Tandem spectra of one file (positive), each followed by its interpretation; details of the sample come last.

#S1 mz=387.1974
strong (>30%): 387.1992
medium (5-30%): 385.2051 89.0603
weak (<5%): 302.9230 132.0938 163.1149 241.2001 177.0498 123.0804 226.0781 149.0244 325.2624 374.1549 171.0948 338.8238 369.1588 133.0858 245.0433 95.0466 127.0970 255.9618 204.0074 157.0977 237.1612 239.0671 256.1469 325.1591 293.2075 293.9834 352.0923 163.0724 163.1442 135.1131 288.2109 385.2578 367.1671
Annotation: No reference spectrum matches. Formula: undetermined. By mass alone: 133.0858 C6H13O3+, 127.0970 C5H11N4+, 123.0804 C8H11O+, 89.0603 C4H9O2+. Eluted at 159 s.

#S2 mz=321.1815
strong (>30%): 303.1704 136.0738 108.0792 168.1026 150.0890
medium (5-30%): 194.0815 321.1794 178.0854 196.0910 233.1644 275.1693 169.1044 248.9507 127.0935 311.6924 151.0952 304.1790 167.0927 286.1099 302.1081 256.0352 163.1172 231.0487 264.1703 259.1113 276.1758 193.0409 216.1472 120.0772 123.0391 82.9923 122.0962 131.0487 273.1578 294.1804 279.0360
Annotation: Ion formula C17H25N2O4+; adduct and structure open. A better scan would help confirm this. Eluted at 160 s.

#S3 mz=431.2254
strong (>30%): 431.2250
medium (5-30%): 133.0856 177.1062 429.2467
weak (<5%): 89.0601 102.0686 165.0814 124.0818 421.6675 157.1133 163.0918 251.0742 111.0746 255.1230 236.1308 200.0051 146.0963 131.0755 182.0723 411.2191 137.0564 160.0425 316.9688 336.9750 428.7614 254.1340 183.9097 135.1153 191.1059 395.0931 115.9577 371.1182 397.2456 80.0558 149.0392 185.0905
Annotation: Ion formula probably C19H36NaO9+. This ion alone may not settle the call. Eluted at 161 s.

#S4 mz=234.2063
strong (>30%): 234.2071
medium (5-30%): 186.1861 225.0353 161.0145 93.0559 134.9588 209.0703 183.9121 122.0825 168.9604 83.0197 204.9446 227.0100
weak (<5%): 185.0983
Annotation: Ion formula C12H28NO3+; adduct and structure open. A better scan would help confirm this. Eluted at 163 s.

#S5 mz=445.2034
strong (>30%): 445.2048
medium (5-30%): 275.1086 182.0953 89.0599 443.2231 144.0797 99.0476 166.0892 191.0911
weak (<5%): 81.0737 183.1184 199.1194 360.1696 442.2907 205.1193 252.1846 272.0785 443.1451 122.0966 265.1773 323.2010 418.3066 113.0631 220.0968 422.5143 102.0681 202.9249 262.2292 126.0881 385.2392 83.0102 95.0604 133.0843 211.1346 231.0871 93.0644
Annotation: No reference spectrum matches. Formula: undetermined. By mass alone: 144.0797 C10H10N+, 122.0966 C8H12N+, 95.0604 C5H7N2+, 89.0599 C4H9O2+. Eluted at 164 s.

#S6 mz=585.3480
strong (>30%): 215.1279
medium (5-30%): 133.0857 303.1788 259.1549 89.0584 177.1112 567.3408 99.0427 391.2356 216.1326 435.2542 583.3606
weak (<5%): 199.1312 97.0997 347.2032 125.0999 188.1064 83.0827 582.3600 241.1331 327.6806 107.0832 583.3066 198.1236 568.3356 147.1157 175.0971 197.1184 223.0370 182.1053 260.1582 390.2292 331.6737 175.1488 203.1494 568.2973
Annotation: Ion C27H53O13+, likely [M+H]+ of C27H52O13; structure open. A better scan would help confirm this. Eluted at 168 s.
Candidates for C27H52O13 [M+H]+, with the chance of each: 7% O=C(O)CCCCCCCC(=O)OCCOCCOCCOCCOCCOCCOCCOCCOCCO (in silico) | 7% O=C(CCCCCCCC(=O)OCCOCCOCCOCCOCCO)OCCOCCOCCOCCO (in silico) | 86% not listed

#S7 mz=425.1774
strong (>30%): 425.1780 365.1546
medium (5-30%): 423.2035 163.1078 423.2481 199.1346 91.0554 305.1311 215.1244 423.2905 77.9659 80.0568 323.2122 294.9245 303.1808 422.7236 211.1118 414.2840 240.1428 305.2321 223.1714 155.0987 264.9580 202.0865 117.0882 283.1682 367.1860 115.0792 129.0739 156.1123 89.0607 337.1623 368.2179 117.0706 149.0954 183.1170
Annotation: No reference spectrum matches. Formula: undetermined. Mass differences fit C2H4O2 to 365.1546. By mass alone: 156.1123 C7H14N3O+, 117.0706 C9H9+. Eluted at 170 s.

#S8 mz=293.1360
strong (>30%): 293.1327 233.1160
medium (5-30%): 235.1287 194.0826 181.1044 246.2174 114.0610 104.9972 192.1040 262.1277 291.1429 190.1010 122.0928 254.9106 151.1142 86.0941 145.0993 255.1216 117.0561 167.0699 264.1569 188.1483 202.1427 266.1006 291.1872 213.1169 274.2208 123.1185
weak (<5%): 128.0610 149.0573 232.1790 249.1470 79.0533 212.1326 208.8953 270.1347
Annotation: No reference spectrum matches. Formula: undetermined. Mass differences fit CO2 to 249.1470. By mass alone: 79.0533 C6H7+. Eluted at 173 s.

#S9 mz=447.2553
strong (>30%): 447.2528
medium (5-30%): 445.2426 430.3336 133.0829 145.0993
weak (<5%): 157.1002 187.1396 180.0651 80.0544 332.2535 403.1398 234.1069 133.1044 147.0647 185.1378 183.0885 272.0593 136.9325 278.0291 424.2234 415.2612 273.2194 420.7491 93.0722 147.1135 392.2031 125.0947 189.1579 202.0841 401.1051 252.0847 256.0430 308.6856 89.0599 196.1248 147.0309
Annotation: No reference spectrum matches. Formula: undetermined. By mass alone: 157.1002 C12H13+, 89.0599 C4H9O2+. Eluted at 177 s.

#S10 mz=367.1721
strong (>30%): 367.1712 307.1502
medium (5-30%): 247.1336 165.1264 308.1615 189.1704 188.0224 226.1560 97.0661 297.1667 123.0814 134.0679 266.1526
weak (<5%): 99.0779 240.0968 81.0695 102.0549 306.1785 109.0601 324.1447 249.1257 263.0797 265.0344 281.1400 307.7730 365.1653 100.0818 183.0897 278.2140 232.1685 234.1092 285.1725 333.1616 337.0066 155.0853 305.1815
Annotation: Ion formula probably C17H28NaO7+. Eluted at 179 s.

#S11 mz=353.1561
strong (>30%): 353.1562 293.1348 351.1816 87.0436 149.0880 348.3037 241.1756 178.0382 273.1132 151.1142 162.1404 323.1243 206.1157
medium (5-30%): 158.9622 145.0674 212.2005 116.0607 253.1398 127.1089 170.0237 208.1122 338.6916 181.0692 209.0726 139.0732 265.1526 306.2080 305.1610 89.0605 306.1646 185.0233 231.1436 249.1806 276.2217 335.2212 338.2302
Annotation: Ion formula probably C16H26NaO7+. A better scan would help confirm this. Eluted at 180 s.

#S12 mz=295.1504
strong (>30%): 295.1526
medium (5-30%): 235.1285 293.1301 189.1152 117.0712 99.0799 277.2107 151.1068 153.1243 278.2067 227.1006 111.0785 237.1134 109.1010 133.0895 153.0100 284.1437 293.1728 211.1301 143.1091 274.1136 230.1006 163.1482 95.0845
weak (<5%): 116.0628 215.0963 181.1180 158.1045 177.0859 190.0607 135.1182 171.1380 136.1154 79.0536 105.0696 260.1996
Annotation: Ion formula probably C14H24NaO5+. A better scan would help confirm this. Eluted at 181 s.

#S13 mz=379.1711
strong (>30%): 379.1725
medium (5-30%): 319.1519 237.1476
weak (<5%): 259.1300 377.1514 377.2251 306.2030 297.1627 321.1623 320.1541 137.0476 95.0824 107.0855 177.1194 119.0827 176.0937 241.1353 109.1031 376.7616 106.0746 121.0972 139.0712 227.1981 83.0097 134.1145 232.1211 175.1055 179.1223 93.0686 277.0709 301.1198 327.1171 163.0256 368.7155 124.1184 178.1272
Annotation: Ion formula probably C18H28NaO7+. A better scan would help confirm this. Eluted at 184 s.

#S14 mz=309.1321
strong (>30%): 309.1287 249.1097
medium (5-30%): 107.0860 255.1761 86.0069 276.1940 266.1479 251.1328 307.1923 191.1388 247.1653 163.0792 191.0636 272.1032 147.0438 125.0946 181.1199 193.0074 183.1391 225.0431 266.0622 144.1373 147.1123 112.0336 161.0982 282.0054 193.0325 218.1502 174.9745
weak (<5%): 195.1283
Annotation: Ion formula probably C14H22NaO6+. A better scan would help confirm this. Eluted at 184 s.

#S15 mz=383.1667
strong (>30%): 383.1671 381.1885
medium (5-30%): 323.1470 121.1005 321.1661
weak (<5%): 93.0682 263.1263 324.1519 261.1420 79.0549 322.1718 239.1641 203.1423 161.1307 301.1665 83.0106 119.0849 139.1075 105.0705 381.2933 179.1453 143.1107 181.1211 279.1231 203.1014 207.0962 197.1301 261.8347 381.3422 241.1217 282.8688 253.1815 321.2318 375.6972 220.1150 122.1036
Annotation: Ion C17H28NaO8+, likely [M+Na]+ of C17H28O8; structure open. Eluted at 186 s.

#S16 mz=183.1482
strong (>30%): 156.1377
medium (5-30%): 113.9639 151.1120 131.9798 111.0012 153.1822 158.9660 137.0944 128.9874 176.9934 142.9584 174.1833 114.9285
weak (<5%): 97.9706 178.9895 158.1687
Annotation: Ion C10H19N2O+, likely [M+H]+ of C10H18N2O; structure open. A better scan would help confirm this. Eluted at 186 s.

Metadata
Species: Homo sapiens
Instrument: maXis
Material: feces (swab extract)
Extract: 90% ethanol-water
Title: AMG Veg 500 09222016
